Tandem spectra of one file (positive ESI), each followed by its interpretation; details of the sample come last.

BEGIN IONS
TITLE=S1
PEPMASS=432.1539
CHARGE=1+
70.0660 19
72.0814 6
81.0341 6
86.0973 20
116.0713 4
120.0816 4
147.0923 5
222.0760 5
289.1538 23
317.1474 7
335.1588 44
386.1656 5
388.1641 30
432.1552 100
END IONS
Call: Fragments with one fitting formula: 147.0923 C9H11N2+, 120.0816 C8H10N+, 116.0713 C5H10NO2+, 86.0973 C5H12N+, 81.0341 C5H5O+, 72.0814 C4H10N+, 70.0660 C4H8N+. Elutes at 9.1 min.

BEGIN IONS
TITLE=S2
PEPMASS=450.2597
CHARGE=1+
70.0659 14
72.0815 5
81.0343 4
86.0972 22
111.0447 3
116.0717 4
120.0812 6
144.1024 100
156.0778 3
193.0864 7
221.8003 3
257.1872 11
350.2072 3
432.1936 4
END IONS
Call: Fragments with one fitting formula: 144.1024 C7H14NO2+, 120.0812 C8H10N+, 86.0972 C5H12N+, 72.0815 C4H10N+, 70.0659 C4H8N+. Ranked ion formulas (unconfirmed): C23H36N3O6+ (83% of fragment height). Elutes at 9.1 min.

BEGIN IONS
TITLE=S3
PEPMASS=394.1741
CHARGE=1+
70.0659 14 C4H8N+
72.0813 10 C4H10N+
74.0607 7 C3H8NO+
86.0972 16 C5H12N+
105.0704 6 C8H9+
120.0811 12 C8H10N+
148.0764 19 C9H10NO+
166.0867 13 C9H12NO2+
232.0968 6
235.1454 6 C13H19N2O2+
330.0869 5
348.1733 9 C21H22N3O2+ loss of CH2O2
376.1835 5
394.1775 100 C22H24N3O4+ precursor
END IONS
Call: Tentative composition C22H24N3O4+. Elutes at 9.1 min.

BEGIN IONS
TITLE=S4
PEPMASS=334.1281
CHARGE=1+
70.0660 35 C4H8N+
81.0342 14 C5H5O+
86.0973 28 C5H12N+
116.0712 39 C5H10NO2+
120.0815 19 C8H10N+
144.1024 47 C7H14NO2+
163.0760 100 C10H11O2+
205.0500 21 C11H9O4+
205.0843 33
222.0748 78
244.0981 16 C14H14NO3+ loss of C3H6O3
288.1247 35 C16H18NO4+ loss of CH2O2
289.0977 15
316.1190 23 C17H18NO5+ loss of H2O
END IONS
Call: C17H20NO6+; most likely C17H19NO6 as [M+H]+. No structure assigned. Elutes at 9.1 min.

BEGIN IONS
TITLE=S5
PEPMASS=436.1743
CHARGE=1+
70.0660 6 C4H8N+
72.0816 7 C4H10N+
86.0972 17 C5H12N+
164.1077 3 C10H14NO+
178.0870 19 C10H12NO2+
276.2085 2
277.1551 3
277.1923 6
333.1378 3 C21H19NO3+•
352.2336 3
395.1689 3
413.1793 4
418.1671 14 C25H24NO5+ loss of H2O
436.1776 100 C25H26NO6+ precursor
END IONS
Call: Tentative composition C25H26NO6+. Elutes at 9.1 min.

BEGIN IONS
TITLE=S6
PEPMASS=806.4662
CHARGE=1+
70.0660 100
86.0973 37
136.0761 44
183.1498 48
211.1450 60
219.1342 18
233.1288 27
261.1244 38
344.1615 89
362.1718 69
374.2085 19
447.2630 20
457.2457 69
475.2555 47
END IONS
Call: Fragments with one fitting formula: 136.0761 C8H10NO+, 86.0973 C5H12N+, 70.0660 C4H8N+. Elutes at 9.1 min.

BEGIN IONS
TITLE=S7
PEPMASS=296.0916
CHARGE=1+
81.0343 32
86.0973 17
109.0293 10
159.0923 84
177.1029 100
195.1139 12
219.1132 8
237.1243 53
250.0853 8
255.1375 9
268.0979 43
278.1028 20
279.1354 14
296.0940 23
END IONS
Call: Composition C17H14NO4+; not identified further. This scan alone may not settle the call. Much of the strong signal is not assigned to this ion. Elutes at 9.1 min.

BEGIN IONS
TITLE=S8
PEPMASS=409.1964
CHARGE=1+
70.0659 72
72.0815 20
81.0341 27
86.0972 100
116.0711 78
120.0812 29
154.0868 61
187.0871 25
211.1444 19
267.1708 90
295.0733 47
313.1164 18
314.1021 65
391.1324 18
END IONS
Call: Fragments with one fitting formula: 154.0868 C8H12NO2+, 120.0812 C8H10N+, 116.0711 C5H10NO2+, 86.0972 C5H12N+, 81.0341 C5H5O+, 72.0815 C4H10N+, 70.0659 C4H8N+. Ranked ion formulas (unconfirmed): C20H29N2O7+ (77% of fragment height). Elutes at 9.1 min.

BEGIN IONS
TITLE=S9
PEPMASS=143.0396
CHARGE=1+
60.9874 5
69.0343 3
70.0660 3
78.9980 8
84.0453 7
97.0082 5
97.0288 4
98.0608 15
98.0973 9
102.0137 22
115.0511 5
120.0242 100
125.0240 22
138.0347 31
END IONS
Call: Fragments with one fitting formula: 98.0608 C5H8NO+, 84.0453 C4H6NO+. Elutes at 9.1 min.

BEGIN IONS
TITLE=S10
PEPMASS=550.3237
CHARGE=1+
70.0660 8 C4H8N+
72.0816 1
86.0972 100 C5H12N+
116.0712 13 C5H10NO2+
169.1347 1
181.0987 2
199.1815 4 C11H23N2O+
209.0930 7 C10H13N2O3+
213.1246 3
227.1776 1
229.1559 4 C11H21N2O3+
294.1829 12 C15H24N3O3+
322.1788 3
407.2696 2
END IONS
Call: Tentative composition C27H44N5O7+. Another ion of the same compound would help confirm this. Elutes at 9.1 min.

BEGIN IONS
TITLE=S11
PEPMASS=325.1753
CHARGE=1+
70.0659 32 C4H8N+
81.0343 22 C5H5O+
86.0973 45 C5H12N+
124.0400 20 C6H6NO2+
144.1022 16 C7H14NO2+
147.0923 46 C9H11N2+
154.0867 100 C8H12NO2+
165.1028 18 C9H13N2O+
229.1343 15 C14H17N2O+ loss of C2H8O4
265.0858 14
279.1708 13 C15H23N2O3+ loss of CH2O2
280.1076 19
307.1032 14
307.1451 59
END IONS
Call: Tentative composition C16H25N2O5+. Elutes at 9.1 min.

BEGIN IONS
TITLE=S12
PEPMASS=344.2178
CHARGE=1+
70.0660 8 C4H8N+
72.0816 19 C4H10N+
86.0972 100 C5H12N+
128.1076 7 C7H14NO+
158.0971 12 C11H12N+
186.1131 23 C9H16NO3+
189.1241 8 C8H17N2O3+
229.0983 13
249.0581 10
299.1042 7
299.1402 43
301.1555 12
326.1415 10
327.0983 8
END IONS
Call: Tentative composition C16H30N3O5+. Elutes at 9.1 min.

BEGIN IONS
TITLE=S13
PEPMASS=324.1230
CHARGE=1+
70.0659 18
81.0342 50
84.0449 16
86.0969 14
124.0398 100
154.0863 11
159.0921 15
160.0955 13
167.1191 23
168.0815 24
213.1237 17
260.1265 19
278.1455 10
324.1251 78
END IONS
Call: Fragments with one fitting formula: 167.1191 C9H15N2O+, 159.0921 C10H11N2+, 124.0398 C6H6NO2+, 86.0969 C5H12N+, 84.0449 C4H6NO+, 81.0342 C5H5O+, 70.0659 C4H8N+. Elutes at 9.1 min.

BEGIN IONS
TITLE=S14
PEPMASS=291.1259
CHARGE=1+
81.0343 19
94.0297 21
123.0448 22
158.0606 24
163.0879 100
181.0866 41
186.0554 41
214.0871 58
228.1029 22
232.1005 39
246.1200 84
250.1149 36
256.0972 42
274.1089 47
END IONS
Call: Fragments with one fitting formula: 94.0297 C5H4NO+, 81.0343 C5H5O+. Elutes at 9.1 min.

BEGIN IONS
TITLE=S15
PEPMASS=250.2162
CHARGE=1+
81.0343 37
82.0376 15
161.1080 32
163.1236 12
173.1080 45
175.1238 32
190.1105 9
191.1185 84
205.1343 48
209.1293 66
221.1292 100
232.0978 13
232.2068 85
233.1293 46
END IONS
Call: Tentative composition C16H28NO+. Much of the strong signal is not assigned to this ion. Elutes at 9.2 min.

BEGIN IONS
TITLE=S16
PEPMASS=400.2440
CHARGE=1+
70.0660 57 C4H8N+
72.0816 32 C4H10N+
81.0342 13 C5H5O+
86.0973 100 C5H12N+
116.0714 44 C5H10NO2+
144.1023 45 C7H14NO2+
146.0967 11 C10H12N+
154.0863 15 C8H12NO2+
229.1557 32 C11H21N2O3+
239.1480 9
241.1211 9
257.1289 14
329.1478 12
382.1302 11
END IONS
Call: C19H34N3O6+; most likely C19H33N3O6 as [M+H]+. No structure assigned. Elutes at 9.2 min.

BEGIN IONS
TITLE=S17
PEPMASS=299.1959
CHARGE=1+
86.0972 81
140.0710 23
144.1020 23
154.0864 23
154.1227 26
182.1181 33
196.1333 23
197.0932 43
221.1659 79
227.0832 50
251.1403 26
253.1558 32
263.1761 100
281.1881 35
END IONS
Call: Precursor loses 2 H2O to 263.1761, C2H6O to 253.1558. Ranked ion formulas (unconfirmed): C15H27N2O4+ (73% of fragment height). The first would be C15H26N2O4 as [M+H]+. If C15H27N2O4+: peaks explained: 281.1881 C15H25N2O3+, 263.1761 C15H23N2O2+, 253.1558 C13H21N2O3+, 251.1403 C13H19N2O3+, 221.1659 C13H21N2O+, 197.0932 C9H13N2O3+, 196.1333 C11H18NO2+, 182.1181 C10H16NO2+, 154.1227 C9H16NO+, 154.0864 C8H12NO2+, 144.1020 C7H14NO2+, 140.0710 C7H10NO2+, 86.0972 C5H12N+. Elutes at 9.2 min.

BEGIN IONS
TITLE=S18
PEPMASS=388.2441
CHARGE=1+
70.0660 55 C4H8N+
86.0972 100 C5H12N+
98.0607 23 C5H8NO+
116.0713 41 C5H10NO2+
126.0555 44 C6H8NO2+
194.1180 10 C11H16NO2+
195.1142 4 C10H15N2O2+
217.1353 4
241.1557 5 C12H21N2O3+
245.1295 17
256.0973 4
291.1712 35 C16H23N2O3+ loss of C2H11NO3
370.1298 8
370.1748 10
END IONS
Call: C18H34N3O6+; most likely C18H33N3O6 as [M+H]+. No structure assigned. Elutes at 9.2 min.

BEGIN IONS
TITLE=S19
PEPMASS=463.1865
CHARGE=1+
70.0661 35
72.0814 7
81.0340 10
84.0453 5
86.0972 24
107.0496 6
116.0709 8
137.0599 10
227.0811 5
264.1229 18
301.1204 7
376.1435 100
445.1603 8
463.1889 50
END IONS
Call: Fragments with one fitting formula: 116.0709 C5H10NO2+, 107.0496 C7H7O+, 86.0972 C5H12N+, 84.0453 C4H6NO+, 81.0340 C5H5O+, 72.0814 C4H10N+. Elutes at 9.2 min.

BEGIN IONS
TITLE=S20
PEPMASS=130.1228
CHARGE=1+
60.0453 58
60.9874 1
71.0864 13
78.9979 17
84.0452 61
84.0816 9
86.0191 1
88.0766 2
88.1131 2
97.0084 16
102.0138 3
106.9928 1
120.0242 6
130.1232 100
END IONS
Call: C7H16NO+; most likely C7H15NO as [M+H]+. No structure assigned. Elutes at 9.2 min.

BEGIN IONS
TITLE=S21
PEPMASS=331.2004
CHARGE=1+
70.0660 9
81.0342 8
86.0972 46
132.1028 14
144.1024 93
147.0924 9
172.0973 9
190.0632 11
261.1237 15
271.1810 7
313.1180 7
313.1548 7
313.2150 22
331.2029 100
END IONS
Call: Fragments with one fitting formula: 172.0973 C8H14NO3+, 147.0924 C9H11N2+, 144.1024 C7H14NO2+, 132.1028 C6H14NO2+, 86.0972 C5H12N+, 81.0342 C5H5O+, 70.0660 C4H8N+. Ranked ion formulas (unconfirmed): C19H27N2O3+ (71% of fragment height). Elutes at 9.2 min.

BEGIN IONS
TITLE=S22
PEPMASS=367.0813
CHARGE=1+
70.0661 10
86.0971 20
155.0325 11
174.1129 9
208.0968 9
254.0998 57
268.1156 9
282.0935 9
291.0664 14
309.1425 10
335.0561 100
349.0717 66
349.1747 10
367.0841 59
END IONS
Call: Precursor loses H2O to 349.0717, CH4O to 335.0561. Fragments with one fitting formula: 174.1129 C8H16NO3+, 86.0971 C5H12N+. Elutes at 9.2 min.

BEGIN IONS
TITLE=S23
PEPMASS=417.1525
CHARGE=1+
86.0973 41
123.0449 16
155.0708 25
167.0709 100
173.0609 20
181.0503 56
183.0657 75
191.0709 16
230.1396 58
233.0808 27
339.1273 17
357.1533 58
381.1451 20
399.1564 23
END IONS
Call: Fragments with one fitting formula: 155.0708 C8H11O3+, 123.0449 C7H7O2+, 86.0973 C5H12N+. Elutes at 9.2 min.

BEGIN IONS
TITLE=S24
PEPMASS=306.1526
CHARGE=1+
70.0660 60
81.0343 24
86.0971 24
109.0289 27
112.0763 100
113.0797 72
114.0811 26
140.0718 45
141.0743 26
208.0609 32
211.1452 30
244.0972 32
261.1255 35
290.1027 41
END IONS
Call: Fragments with one fitting formula: 140.0718 C7H10NO2+, 112.0763 C6H10NO+, 109.0289 C6H5O2+, 86.0971 C5H12N+, 81.0343 C5H5O+, 70.0660 C4H8N+. Elutes at 9.2 min.

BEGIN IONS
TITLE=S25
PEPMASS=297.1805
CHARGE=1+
86.0972 14 C5H12N+
105.0708 7 C8H9+
138.0920 11 C8H12NO+
147.0919 6 C9H11N2+
159.0923 79 C10H11N2+
166.1230 7 C10H16NO+
177.1030 100 C10H13N2O+
195.1137 14 C10H15N2O2+
197.1291 12 C10H17N2O2+
219.1133 8 C12H15N2O2+ loss of C3H10O2
237.1242 51 C12H17N2O3+ loss of C3H8O
255.1349 10 C12H19N2O4+ loss of C3H6
265.0865 11
279.1372 16
END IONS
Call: Tentative composition C15H25N2O4+. This scan alone may not settle the call. Elutes at 9.2 min.

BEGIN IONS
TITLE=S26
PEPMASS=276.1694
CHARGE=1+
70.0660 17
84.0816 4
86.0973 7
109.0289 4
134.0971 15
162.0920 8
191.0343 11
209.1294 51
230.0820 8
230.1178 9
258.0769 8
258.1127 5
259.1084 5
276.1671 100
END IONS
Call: Fragments with one fitting formula: 134.0971 C9H12N+, 109.0289 C6H5O2+, 86.0973 C5H12N+, 84.0816 C5H10N+, 70.0660 C4H8N+. Elutes at 9.2 min.

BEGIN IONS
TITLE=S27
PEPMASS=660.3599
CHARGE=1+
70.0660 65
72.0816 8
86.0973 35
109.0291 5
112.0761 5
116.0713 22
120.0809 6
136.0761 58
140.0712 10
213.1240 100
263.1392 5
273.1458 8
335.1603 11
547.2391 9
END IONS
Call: Fragments with one fitting formula: 140.0712 C7H10NO2+, 136.0761 C8H10NO+, 120.0809 C8H10N+, 116.0713 C5H10NO2+, 112.0761 C6H10NO+, 109.0291 C6H5O2+, 86.0973 C5H12N+, 72.0816 C4H10N+, 70.0660 C4H8N+. Elutes at 9.2 min.

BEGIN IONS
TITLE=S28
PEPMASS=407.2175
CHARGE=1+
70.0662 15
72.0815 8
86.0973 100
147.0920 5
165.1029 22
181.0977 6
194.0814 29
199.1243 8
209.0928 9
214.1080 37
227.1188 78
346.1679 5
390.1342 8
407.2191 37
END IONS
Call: Ranked ion formulas (unconfirmed): C21H31N2O6+ (76% of fragment height). If C21H31N2O6+: fragments: 227.1188 C14H15N2O+, 214.1080 C10H16NO4+, 209.0928 C10H13N2O3+, 199.1243 C13H15N2+, 194.0814 C10H12NO3+, 181.0977 C9H13N2O2+, 165.1029 C9H13N2O+, 147.0920 C9H11N2+, 86.0973 C5H12N+, 72.0815 C4H10N+, 70.0662 C4H8N+. Elutes at 9.2 min.

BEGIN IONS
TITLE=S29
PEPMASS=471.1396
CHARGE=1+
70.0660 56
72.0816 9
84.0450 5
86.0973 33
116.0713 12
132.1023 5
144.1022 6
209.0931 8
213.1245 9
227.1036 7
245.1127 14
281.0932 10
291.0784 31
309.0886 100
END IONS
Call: Precursor loses C6H10O5 to 309.0886, C6H12O6 to 291.0784. Ranked ion formulas (unconfirmed): C23H23N2O9+ (92% of fragment height). The first would be C23H22N2O9 as [M+H]+. If C23H23N2O9+: fragment formulas: 309.0886 C17H13N2O4+, 291.0784 C17H11N2O3+, 281.0932 C16H13N2O3+, 227.1036 C10H15N2O4+, 209.0931 C10H13N2O3+, 144.1022 C7H14NO2+, 132.1023 C6H14NO2+, 116.0713 C5H10NO2+, 86.0973 C5H12N+, 84.0450 C4H6NO+, 72.0816 C4H10N+, 70.0660 C4H8N+. Elutes at 9.2 min.

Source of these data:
Source given for the study: cereal vinegar sediment (food)
Acquired on: Q Exactive HF-X
Material: cereal vinegar sediment
Method: positive mode, HSS T3, Q Exactive HF-X
Extract: 80% methanol
Title: LC-MS raw data for cereal vinegar sediments
